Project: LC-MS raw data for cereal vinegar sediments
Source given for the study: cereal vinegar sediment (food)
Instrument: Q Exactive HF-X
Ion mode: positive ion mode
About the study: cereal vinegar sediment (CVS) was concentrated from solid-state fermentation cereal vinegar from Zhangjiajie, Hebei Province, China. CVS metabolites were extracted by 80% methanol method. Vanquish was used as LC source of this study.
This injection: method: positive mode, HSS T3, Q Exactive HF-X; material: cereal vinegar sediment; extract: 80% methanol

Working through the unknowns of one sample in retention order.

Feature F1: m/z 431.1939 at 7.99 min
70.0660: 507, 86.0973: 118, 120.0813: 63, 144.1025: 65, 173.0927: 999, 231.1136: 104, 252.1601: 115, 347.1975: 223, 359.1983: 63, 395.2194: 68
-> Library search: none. Ranked ion formulas (unconfirmed): C20H32ClN2O6+ (90% of fragment height). Low-mass fragments fit 173.0927 C7H13N2O3+, 144.1025 C7H14NO2+, 120.0813 C8H10N+, 86.0973 C5H12N+, 70.0660 C4H8N+. Possible markers: 70.0660 (proline immonium).

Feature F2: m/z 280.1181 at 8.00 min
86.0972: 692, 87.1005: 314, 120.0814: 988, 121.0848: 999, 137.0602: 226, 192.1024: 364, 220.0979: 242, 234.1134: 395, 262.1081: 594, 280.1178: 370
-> Tentative composition C14H18NO5+.
Fragment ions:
86.0972: C5H12N+
120.0814: C8H10N+
137.0602: C8H9O2+
192.1024: C11H14NO2+ (loss of C3H4O3)
220.0979: C12H14NO3+ (loss of C2H4O2)
234.1134: C13H16NO3+ (loss of CH2O2)
262.1081: C14H16NO4+ (loss of H2O)
280.1178: precursor

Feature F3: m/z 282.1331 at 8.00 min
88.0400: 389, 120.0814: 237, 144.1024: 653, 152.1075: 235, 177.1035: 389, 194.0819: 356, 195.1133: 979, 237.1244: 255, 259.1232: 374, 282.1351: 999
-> Likely formula C14H19NO5 ([M+H]+, ion C14H20NO5+).
Fragment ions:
88.0400: C3H6NO2+
120.0814: C8H10N+
144.1024: C7H14NO2+
152.1075: C9H14NO+
194.0819: C10H12NO3+ (loss of C4H8O2)
282.1351: precursor

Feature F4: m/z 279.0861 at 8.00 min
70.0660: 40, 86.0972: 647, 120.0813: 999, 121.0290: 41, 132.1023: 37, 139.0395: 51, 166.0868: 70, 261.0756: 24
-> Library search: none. No formula scored well. Low-mass fragments fit 139.0395 C7H7O3+, 120.0813 C8H10N+, 86.0972 C5H12N+. Possible markers: 120.0813 (phenylalanine immonium), 86.0972 (leucine or isoleucine immonium).

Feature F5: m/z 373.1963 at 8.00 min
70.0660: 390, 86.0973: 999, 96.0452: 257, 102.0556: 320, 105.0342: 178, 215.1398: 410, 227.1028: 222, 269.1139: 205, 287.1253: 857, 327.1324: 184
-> Tentative composition C17H29N2O7+. This ion alone may not settle the call.
Fragment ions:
70.0660: C4H8N+
86.0973: C5H12N+
96.0452: C5H6NO+
102.0556: C4H8NO2+
105.0342: C7H5O+
215.1398: C10H19N2O3+
227.1028: C10H15N2O4+
269.1139: C12H17N2O5+
287.1253: C12H19N2O6+ (loss of C5H10O)
327.1324: C15H21NO7+•

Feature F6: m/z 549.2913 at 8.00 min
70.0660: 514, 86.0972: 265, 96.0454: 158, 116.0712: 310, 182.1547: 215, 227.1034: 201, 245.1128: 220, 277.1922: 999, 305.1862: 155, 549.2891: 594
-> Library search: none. No formula scored well. Low-mass fragments fit 116.0712 C5H10NO2+, 86.0972 C5H12N+, 70.0660 C4H8N+. Possible markers: 86.0972 (leucine or isoleucine immonium), 70.0660 (proline immonium).

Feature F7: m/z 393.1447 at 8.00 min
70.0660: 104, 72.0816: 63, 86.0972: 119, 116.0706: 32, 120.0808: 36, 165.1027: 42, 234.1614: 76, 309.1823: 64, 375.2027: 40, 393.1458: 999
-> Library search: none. No formula scored well. Low-mass fragments fit 165.1027 C9H13N2O+, 120.0808 C8H10N+, 116.0706 C5H10NO2+, 86.0972 C5H12N+, 72.0816 C4H10N+, 70.0660 C4H8N+. Possible markers: 120.0808 (phenylalanine immonium), 86.0972 (leucine or isoleucine immonium), 70.0660 (proline immonium).

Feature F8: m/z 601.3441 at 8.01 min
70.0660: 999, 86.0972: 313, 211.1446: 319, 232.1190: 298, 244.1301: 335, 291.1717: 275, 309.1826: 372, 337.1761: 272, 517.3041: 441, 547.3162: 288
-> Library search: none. Ranked ion formulas (unconfirmed): C28H49N4O10+ (100% of fragment height). Losses from the precursor: 3 H2O to 547.3162. Low-mass fragments fit 86.0972 C5H12N+, 70.0660 C4H8N+. Possible markers: 86.0972 (leucine or isoleucine immonium), 70.0660 (proline immonium).

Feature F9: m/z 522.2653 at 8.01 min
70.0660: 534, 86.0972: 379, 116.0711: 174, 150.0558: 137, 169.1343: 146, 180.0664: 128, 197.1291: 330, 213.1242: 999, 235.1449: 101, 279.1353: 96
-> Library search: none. Ranked ion formulas (unconfirmed): C22H40N3O11+ (94% of fragment height). Low-mass fragments fit 169.1343 C9H17N2O+, 116.0711 C5H10NO2+, 86.0972 C5H12N+, 70.0660 C4H8N+. Possible markers: 86.0972 (leucine or isoleucine immonium), 70.0660 (proline immonium).

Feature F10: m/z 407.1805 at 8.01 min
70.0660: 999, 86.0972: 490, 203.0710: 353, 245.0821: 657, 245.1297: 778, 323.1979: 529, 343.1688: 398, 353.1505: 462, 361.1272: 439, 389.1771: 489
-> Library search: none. Ranked ion formulas (unconfirmed): C20H27N2O7+ (80% of fragment height). The first would be C20H26N2O7 as [M+H]+. Under C20H27N2O7+: peaks explained: 353.1505 C20H21N2O4+, 323.1979 C17H27N2O4+, 245.1297 C14H17N2O2+, 245.0821 C14H13O4+, 203.0710 C12H11O3+, 86.0972 C5H12N+, 70.0660 C4H8N+. Losses from the precursor: 3 H2O to 353.1505, C6H10O5 to 245.1297.

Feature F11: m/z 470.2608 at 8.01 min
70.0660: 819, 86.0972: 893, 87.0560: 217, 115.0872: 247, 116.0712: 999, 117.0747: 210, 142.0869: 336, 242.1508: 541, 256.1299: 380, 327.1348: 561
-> Tentative composition C20H40NO11+. The call may need more than this one scan.

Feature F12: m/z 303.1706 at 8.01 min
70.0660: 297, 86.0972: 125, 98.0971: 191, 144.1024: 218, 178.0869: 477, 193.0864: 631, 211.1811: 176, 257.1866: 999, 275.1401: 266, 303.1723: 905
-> The ion is C17H23N2O3+. This ion alone may not settle the call.
Fragment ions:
70.0660: C4H8N+
86.0972: C5H12N+
98.0971: C6H12N+
144.1024: C7H14NO2+
178.0869: C10H12NO2+
193.0864: C11H13O3+
275.1401: C15H19N2O3+ (loss of C2H4)
303.1723: precursor

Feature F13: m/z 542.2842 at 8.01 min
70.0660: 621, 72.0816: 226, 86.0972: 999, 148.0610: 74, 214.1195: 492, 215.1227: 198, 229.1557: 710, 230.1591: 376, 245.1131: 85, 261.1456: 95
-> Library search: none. No formula scored well. Low-mass fragments fit 148.0610 C5H10NO4+, 86.0972 C5H12N+, 72.0816 C4H10N+, 70.0660 C4H8N+. Possible markers: 86.0972 (leucine or isoleucine immonium), 70.0660 (proline immonium).

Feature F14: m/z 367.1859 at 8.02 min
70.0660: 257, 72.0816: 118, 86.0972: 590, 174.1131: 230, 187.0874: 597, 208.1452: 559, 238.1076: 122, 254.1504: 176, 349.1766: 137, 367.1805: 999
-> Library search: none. No formula scored well. Losses from the precursor: H2O to 349.1766. Low-mass fragments fit 174.1131 C8H16NO3+, 86.0972 C5H12N+, 72.0816 C4H10N+, 70.0660 C4H8N+. Possible markers: 86.0972 (leucine or isoleucine immonium), 70.0660 (proline immonium).

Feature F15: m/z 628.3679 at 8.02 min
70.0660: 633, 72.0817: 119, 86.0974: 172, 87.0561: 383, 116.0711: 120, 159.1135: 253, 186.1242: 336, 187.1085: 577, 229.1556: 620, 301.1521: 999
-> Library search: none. No formula scored well. Low-mass fragments fit 159.1135 C7H15N2O2+, 116.0711 C5H10NO2+, 87.0561 C3H7N2O+, 86.0974 C5H12N+, 72.0817 C4H10N+, 70.0660 C4H8N+. Possible markers: 86.0974 (leucine or isoleucine immonium), 70.0660 (proline immonium).

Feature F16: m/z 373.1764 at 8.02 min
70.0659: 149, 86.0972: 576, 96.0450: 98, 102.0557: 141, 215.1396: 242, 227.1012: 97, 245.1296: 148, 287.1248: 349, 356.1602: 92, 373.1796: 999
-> Tentative composition C20H25N2O5+. A better scan would help confirm this.
Fragment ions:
70.0659: C4H8N+
86.0972: C5H12N+
96.0450: C5H6NO+
102.0557: C4H8NO2+
215.1396: C10H19N2O3+
245.1296: C14H17N2O2+
373.1796: precursor

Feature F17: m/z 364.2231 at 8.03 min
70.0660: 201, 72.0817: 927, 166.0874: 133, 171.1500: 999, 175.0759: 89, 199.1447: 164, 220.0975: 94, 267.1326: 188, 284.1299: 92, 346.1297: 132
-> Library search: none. Ranked ion formulas (unconfirmed): C19H30N3O4+ (65% of fragment height). Low-mass fragments fit 171.1500 C9H19N2O+, 166.0874 C9H12NO2+, 72.0817 C4H10N+, 70.0660 C4H8N+. Possible markers: 70.0660 (proline immonium).

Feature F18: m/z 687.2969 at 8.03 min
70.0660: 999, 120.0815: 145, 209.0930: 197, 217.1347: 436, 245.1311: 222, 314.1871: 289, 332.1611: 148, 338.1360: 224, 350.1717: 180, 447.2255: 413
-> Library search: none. No formula scored well. Low-mass fragments fit 120.0815 C8H10N+, 70.0660 C4H8N+. Possible markers: 70.0660 (proline immonium).

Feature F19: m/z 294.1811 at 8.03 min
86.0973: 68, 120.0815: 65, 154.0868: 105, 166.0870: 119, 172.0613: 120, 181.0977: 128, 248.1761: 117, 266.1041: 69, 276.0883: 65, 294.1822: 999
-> Tentative composition C15H24N3O3+.
Fragment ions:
86.0973: C5H12N+
120.0815: C8H10N+
154.0868: C8H12NO2+
166.0870: C9H12NO2+
181.0977: C9H13N2O2+
248.1761: C14H22N3O+ (loss of CH2O2)
294.1822: precursor

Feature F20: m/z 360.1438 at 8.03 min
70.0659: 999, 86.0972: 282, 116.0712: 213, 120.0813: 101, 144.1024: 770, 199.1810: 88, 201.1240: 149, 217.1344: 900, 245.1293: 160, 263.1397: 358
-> Tentative composition C19H22NO6+.
Fragment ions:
70.0659: C4H8N+
86.0972: C5H12N+
116.0712: C5H10NO2+
120.0813: C8H10N+
144.1024: C7H14NO2+

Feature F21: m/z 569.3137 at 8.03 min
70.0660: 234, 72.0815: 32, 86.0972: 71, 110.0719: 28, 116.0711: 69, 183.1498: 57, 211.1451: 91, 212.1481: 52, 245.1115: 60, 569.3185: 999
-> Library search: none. No formula scored well. Low-mass fragments fit 116.0711 C5H10NO2+, 110.0719 C5H8N3+, 86.0972 C5H12N+, 72.0815 C4H10N+, 70.0660 C4H8N+. Possible markers: 86.0972 (leucine or isoleucine immonium), 70.0660 (proline immonium).

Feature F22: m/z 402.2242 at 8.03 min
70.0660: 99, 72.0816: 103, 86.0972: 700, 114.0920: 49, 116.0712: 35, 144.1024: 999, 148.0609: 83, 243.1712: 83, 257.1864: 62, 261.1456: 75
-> Likely formula C18H31N3O7 ([M+H]+, ion C18H32N3O7+).
Fragment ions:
70.0660: C4H8N+
72.0816: C4H10N+
86.0972: C5H12N+
114.0920: C6H12NO+
144.1024: C7H14NO2+
148.0609: C5H10NO4+
243.1712: C12H23N2O3+
257.1864: C13H25N2O3+
261.1456: C11H21N2O5+

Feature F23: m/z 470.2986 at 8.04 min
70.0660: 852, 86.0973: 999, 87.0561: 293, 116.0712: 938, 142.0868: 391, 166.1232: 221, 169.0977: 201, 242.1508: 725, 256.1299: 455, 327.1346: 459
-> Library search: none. No formula scored well. Low-mass fragments fit 169.0977 C8H13N2O2+, 166.1232 C10H16NO+, 142.0868 C7H12NO2+, 116.0712 C5H10NO2+, 87.0561 C3H7N2O+, 86.0973 C5H12N+, 70.0660 C4H8N+. Possible markers: 86.0973 (leucine or isoleucine immonium), 70.0660 (proline immonium).

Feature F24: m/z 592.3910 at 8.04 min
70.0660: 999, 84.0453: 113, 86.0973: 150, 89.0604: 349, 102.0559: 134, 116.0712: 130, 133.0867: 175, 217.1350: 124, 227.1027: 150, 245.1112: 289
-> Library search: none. No formula scored well. Low-mass fragments fit 133.0867 C6H13O3+, 116.0712 C5H10NO2+, 102.0559 C4H8NO2+, 89.0604 C4H9O2+, 86.0973 C5H12N+, 84.0453 C4H6NO+, 70.0660 C4H8N+. Possible markers: 133.0867 (polyethylene glycol unit), 89.0604 (polyethylene glycol unit), 70.0660 (proline immonium).

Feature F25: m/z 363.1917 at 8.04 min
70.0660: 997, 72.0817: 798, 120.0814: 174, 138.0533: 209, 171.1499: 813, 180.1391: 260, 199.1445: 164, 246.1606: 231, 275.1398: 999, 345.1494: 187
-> Tentative composition C19H27N2O5+.
Fragment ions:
70.0660: C4H8N+
72.0817: C4H10N+
120.0814: C8H10N+
171.1499: C9H19N2O+
180.1391: C11H18NO+
199.1445: C10H19N2O2+
275.1398: C15H19N2O3+ (loss of C4H8O2)

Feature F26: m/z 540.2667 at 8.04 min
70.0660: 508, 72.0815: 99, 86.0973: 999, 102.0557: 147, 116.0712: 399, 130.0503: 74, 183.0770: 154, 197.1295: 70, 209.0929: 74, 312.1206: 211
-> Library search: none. No formula scored well. Low-mass fragments fit 130.0503 C5H8NO3+, 116.0712 C5H10NO2+, 102.0557 C4H8NO2+, 86.0973 C5H12N+, 72.0815 C4H10N+, 70.0660 C4H8N+. Possible markers: 86.0973 (leucine or isoleucine immonium), 70.0660 (proline immonium).

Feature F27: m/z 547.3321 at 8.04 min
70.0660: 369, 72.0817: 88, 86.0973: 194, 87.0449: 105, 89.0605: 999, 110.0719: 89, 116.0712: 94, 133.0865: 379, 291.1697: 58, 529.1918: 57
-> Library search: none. No formula scored well. Low-mass fragments fit 133.0865 C6H13O3+, 116.0712 C5H10NO2+, 110.0719 C5H8N3+, 89.0605 C4H9O2+, 87.0449 C4H7O2+, 86.0973 C5H12N+, 72.0817 C4H10N+, 70.0660 C4H8N+. Possible markers: 133.0865 (polyethylene glycol unit), 89.0605 (polyethylene glycol unit), 86.0973 (leucine or isoleucine immonium).

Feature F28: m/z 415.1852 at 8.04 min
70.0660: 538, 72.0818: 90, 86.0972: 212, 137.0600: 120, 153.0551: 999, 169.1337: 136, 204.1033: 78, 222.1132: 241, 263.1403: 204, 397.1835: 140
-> Likely formula C22H26N2O6 ([M+H]+, ion C22H27N2O6+).
Fragment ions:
70.0660: C4H8N+
72.0818: C4H10N+
86.0972: C5H12N+
137.0600: C8H9O2+
153.0551: C8H9O3+
169.1337: C9H17N2O+
204.1033: C12H14NO2+
222.1132: C12H16NO3+
263.1403: C14H19N2O3+

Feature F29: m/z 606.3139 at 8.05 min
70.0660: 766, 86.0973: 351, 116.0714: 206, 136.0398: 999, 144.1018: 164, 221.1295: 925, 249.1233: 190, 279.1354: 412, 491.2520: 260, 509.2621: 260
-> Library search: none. No formula scored well. Low-mass fragments fit 116.0714 C5H10NO2+, 86.0973 C5H12N+, 70.0660 C4H8N+. Possible markers: 86.0973 (leucine or isoleucine immonium), 70.0660 (proline immonium).

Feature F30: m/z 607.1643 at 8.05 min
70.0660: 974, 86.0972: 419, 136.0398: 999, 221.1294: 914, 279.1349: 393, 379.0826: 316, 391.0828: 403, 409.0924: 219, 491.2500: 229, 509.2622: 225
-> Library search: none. No formula scored well. Low-mass fragments fit 86.0972 C5H12N+, 70.0660 C4H8N+. Possible markers: 86.0972 (leucine or isoleucine immonium), 70.0660 (proline immonium).
